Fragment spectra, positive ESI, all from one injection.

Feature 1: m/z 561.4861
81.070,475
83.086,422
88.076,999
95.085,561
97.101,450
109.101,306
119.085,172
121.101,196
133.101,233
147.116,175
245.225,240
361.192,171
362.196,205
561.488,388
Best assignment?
Composition C36H65O4+; not identified further. (p = 1.00). tR 438 s.
Assigned peaks: 561.488 precursor; 245.225 C18H29+; 147.116 C11H15+; 133.101 C10H13+; 121.101 C9H13+; 119.085 C9H11+; 109.101 C8H13+; 97.101 C7H13+; 95.085 C7H11+; 83.086 C6H11+; 81.070 C6H9+

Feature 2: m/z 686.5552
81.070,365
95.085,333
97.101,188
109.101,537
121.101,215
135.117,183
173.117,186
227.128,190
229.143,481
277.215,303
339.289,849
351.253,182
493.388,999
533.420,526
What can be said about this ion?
Ion formula probably C39H76NO8+. (p = 0.76). tR 429 s.
Assigned peaks: 351.253 C21H35O4+; 339.289 C21H39O3+; 277.215 C18H29O2+; 229.143 C12H21O4+; 227.128 C12H19O4+; 173.117 C9H17O3+; 135.117 C10H15+; 121.101 C9H13+; 109.101 C8H13+; 97.101 C7H13+; 95.085 C7H11+; 81.070 C6H9+

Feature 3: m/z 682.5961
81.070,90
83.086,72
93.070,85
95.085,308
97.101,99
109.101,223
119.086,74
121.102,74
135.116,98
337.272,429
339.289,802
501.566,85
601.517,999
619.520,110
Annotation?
Ion C41H80NO6+, likely [M+NH4]+ of C41H76O6; structure open. (p = 0.78). tR 487 s.
Assigned peaks: 601.517 C39H69O4+ (loss of C2H11NO2); 339.289 C21H39O3+; 337.272 C21H37O3+; 135.116 C10H15+; 121.102 C9H13+; 119.086 C9H11+; 109.101 C8H13+; 97.101 C7H13+; 95.085 C7H11+; 93.070 C7H9+; 83.086 C6H11+; 81.070 C6H9+

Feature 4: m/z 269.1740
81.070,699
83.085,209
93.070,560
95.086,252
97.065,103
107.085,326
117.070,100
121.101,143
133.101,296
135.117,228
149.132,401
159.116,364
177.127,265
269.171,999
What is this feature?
Small ions: 149.132 C11H17+, 135.117 C10H15+, 133.101 C10H13+, 121.101 C9H13+, 107.085 C8H11+, 97.065 C6H9O+, 95.086 C7H11+, 93.070 C7H9+, 83.085 C6H11+, 81.070 C6H9+. Formula: undetermined. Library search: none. tR 199 s.

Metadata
Organism or sample type: Homo sapiens
MS platform: Q Exactive
Sample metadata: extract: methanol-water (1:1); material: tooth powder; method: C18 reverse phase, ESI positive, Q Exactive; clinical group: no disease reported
Dataset: phase2 1000 teeth
Accession: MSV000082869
